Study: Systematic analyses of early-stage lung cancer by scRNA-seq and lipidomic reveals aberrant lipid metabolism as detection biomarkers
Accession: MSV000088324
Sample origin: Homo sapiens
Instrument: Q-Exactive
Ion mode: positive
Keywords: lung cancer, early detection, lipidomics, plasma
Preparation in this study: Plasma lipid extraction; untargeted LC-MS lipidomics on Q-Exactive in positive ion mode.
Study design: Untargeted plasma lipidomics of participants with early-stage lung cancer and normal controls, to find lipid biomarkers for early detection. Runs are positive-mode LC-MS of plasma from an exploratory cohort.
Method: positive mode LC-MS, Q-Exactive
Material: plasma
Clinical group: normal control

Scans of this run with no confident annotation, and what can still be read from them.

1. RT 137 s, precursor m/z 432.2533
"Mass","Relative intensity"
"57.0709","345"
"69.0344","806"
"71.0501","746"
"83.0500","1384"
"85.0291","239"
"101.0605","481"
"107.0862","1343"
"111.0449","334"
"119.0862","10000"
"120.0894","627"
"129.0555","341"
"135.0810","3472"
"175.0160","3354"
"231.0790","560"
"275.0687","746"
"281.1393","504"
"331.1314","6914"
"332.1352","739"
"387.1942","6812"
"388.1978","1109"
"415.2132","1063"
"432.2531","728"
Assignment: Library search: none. Tentative formulas, best first: C21H39NO6P+ (89% of fragment height). By mass alone: 119.0862 C9H11+, 107.0862 C8H11+.

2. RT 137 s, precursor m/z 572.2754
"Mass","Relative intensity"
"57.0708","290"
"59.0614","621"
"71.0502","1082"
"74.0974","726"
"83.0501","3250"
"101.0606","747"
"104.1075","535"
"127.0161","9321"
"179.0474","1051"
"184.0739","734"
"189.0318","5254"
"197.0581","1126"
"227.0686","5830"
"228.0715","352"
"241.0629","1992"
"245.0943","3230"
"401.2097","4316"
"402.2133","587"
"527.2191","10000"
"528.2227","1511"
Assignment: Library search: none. Formula: undetermined. Mass differences fit C2H7N to 527.2191. By mass alone: 104.1075 C5H14NO+, 74.0974 C4H12N+, 59.0614 C2H7N2+.

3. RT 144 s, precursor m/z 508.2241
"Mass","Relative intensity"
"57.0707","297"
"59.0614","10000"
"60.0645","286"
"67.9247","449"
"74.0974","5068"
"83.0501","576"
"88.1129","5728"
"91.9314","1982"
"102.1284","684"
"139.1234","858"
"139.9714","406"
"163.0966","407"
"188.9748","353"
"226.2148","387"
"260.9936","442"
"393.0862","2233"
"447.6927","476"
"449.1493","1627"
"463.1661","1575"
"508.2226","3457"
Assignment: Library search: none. Formula: undetermined. Mass differences fit C2H7N to 463.1661. By mass alone: 102.1284 C6H16N+, 88.1129 C5H14N+, 74.0974 C4H12N+, 59.0614 C2H7N2+.

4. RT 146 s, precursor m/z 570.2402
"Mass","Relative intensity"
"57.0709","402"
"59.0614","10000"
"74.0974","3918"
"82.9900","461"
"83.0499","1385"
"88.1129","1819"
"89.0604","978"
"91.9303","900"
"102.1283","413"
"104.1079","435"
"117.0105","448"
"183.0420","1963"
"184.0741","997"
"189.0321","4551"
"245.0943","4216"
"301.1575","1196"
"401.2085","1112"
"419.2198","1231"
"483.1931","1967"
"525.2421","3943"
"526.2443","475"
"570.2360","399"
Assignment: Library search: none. Formula: undetermined. By mass alone: 89.0604 C4H9O2+, 88.1129 C5H14N+, 74.0974 C4H12N+, 59.0614 C2H7N2+.

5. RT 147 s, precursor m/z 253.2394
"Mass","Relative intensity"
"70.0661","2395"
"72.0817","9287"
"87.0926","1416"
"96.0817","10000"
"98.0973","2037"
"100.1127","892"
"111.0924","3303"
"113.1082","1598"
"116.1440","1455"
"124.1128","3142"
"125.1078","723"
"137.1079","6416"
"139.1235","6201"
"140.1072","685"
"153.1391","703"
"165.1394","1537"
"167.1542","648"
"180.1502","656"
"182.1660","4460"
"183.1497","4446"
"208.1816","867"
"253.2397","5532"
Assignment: Ion formula probably C14H29N4+. Another ion of the same compound would help confirm this.
Assigned peaks: 70.0661 C4H8N+ (C10H21N3 lost) | 72.0817 C4H10N+ (C10H19N3 lost) | 87.0926 C4H11N2+ (C10H18N2 lost) | 96.0817 C6H10N+ (C8H19N3 lost) | 98.0973 C6H12N+ (C8H17N3 lost) | 100.1127 C6H14N+ (C8H15N3 lost) | 111.0924 C6H11N2+ (C8H18N2 lost) | 113.1082 C6H13N2+ (C8H16N2 lost) | 116.1440 C7H18N+ (C7H11N3 lost) | 124.1128 C8H14N+ (C6H15N3 lost) | 125.1078 C7H13N2+ (C7H16N2 lost) | 137.1079 C8H13N2+ (C6H16N2 lost) | 139.1235 C8H15N2+ (C6H14N2 lost) | 153.1391 C9H17N2+ (C5H12N2 lost) | 165.1394 C10H17N2+ (C4H12N2 lost) | 167.1542 C10H19N2+ (C4H10N2 lost) | 180.1502 C10H18N3+ (C4H11N lost) | 182.1660 C10H20N3+ (C4H9N lost) | 208.1816 C12H22N3+ (C2H7N lost) | 253.2397 C14H29N4+ precursor

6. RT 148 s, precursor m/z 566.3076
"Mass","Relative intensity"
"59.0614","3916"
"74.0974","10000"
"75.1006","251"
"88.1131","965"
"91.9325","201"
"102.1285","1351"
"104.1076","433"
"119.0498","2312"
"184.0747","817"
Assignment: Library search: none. Formula: undetermined. By mass alone: 102.1285 C6H16N+, 88.1131 C5H14N+, 74.0974 C4H12N+, 59.0614 C2H7N2+.

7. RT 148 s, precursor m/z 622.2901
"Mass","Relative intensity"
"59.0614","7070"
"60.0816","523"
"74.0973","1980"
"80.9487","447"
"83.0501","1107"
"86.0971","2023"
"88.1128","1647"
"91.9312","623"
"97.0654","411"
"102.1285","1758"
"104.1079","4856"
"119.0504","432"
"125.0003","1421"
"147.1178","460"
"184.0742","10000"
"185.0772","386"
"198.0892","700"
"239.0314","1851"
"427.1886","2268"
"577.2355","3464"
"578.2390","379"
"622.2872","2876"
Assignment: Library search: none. Formula: undetermined. Mass differences fit C2H7N to 577.2355. By mass alone: 104.1079 C5H14NO+, 102.1285 C6H16N+, 88.1128 C5H14N+, 86.0971 C5H12N+, 74.0973 C4H12N+, 60.0816 C3H10N+, 59.0614 C2H7N2+. Often a marker: 104.1079 (choline); isomers are possible.

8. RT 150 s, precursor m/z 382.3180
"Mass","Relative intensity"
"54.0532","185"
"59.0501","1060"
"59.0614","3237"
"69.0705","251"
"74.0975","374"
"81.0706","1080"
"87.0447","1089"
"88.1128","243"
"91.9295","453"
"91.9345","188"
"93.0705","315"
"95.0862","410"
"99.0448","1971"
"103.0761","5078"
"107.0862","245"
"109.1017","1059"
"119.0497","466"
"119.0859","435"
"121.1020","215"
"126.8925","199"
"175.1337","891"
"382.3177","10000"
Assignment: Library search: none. Tentative formulas, best first: C20H40N5O2+ (91% of fragment height). By mass alone: 109.1017 C8H13+, 95.0862 C7H11+, 93.0705 C7H9+, 87.0447 C4H7O2+, 81.0706 C6H9+, 74.0975 C4H12N+, 59.0614 C2H7N2+, 59.0501 C3H7O+.

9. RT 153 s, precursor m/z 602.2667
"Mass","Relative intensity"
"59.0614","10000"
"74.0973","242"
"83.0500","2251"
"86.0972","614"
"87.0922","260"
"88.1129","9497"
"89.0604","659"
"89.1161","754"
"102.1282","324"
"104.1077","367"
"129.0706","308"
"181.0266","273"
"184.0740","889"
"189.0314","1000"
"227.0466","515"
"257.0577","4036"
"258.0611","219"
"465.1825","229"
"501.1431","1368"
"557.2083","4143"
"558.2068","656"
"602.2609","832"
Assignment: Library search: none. Formula: undetermined. By mass alone: 89.0604 C4H9O2+, 88.1129 C5H14N+, 86.0972 C5H12N+, 59.0614 C2H7N2+.

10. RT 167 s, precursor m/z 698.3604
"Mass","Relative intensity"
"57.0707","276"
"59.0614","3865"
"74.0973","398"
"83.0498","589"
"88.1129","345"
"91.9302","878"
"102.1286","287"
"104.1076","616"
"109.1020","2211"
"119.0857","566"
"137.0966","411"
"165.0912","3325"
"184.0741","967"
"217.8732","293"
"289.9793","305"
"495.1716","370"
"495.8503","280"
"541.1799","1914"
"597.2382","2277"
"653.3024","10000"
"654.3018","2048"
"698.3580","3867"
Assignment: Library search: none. Formula: undetermined. Mass differences fit C2H7N to 653.3024. By mass alone: 109.1020 C8H13+, 104.1076 C5H14NO+, 59.0614 C2H7N2+.

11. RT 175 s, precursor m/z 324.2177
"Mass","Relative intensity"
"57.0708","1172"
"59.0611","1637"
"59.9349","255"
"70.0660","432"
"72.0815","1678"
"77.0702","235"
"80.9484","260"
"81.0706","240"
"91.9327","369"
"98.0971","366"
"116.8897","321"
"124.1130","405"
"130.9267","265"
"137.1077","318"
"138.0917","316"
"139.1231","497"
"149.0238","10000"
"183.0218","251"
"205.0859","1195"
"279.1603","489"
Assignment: C18H30NO4+; most likely C18H26O4 as [M+NH4]+. No structure assigned. Likely class: Benzene and substituted derivatives.
Candidates for C18H26O4 [M+NH4]+, with the chance of each: 1-O-butyl 2-O-hexyl benzene-1,2-dicarboxylate, CCCCCCOC(=O)c1ccccc1C(=O)OCCCC, p=0.12 | something else, p=0.88
Assigned peaks: 57.0708 C4H9+ | 149.0238 C8H5O3+ (C10H25NO lost) | 279.1603 C16H23O4+ (C2H7N lost)

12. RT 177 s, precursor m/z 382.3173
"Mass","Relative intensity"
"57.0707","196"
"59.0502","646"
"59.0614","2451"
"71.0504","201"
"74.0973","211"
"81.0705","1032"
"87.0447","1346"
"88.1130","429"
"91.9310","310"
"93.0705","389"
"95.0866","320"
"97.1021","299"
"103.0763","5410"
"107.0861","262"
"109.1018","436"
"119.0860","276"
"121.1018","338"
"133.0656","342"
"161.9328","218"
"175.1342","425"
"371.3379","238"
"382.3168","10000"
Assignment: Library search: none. Tentative formulas, best first: C20H40N5O2+ (90% of fragment height). By mass alone: 121.1018 C9H13+, 119.0860 C9H11+, 109.1018 C8H13+, 97.1021 C7H13+, 95.0866 C7H11+, 93.0705 C7H9+, 88.1130 C5H14N+, 87.0447 C4H7O2+, 81.0705 C6H9+, 59.0614 C2H7N2+, 59.0502 C3H7O+.

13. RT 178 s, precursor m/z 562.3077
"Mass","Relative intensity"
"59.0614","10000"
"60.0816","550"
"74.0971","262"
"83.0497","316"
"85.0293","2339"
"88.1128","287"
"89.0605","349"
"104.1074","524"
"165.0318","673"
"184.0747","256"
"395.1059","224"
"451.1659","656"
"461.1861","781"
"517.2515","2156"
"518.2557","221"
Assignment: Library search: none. Formula: undetermined. Mass differences fit C2H7N to 517.2515. By mass alone: 104.1074 C5H14NO+, 85.0293 C4H5O2+, 60.0816 C3H10N+, 59.0614 C2H7N2+. Often a marker: 85.0293 (the acylcarnitine marker); isomers are possible.

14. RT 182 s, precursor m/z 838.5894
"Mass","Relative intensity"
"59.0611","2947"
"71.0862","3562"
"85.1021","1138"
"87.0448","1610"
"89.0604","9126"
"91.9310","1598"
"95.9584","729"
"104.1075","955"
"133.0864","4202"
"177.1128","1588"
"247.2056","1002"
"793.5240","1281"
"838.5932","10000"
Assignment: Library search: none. Formula: undetermined. By mass alone: 104.1075 C5H14NO+, 89.0604 C4H9O2+, 87.0448 C4H7O2+, 85.1021 C6H13+, 71.0862 C5H11+, 59.0611 C2H7N2+. Often a marker: 89.0604 (polyethylene glycol unit); isomers are possible.

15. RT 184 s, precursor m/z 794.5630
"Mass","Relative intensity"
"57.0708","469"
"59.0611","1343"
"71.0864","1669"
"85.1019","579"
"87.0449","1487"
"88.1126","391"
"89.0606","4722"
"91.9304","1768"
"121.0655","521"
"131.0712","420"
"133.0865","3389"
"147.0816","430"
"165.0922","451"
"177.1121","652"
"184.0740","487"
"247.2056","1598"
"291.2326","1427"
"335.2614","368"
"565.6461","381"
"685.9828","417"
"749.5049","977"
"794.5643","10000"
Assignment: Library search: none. Formula: undetermined. Mass differences fit C2H7N to 749.5049. By mass alone: 89.0606 C4H9O2+, 88.1126 C5H14N+, 87.0449 C4H7O2+, 85.1019 C6H13+, 71.0864 C5H11+, 59.0611 C2H7N2+, 57.0708 C4H9+. Often a marker: 89.0606 (polyethylene glycol unit); isomers are possible.
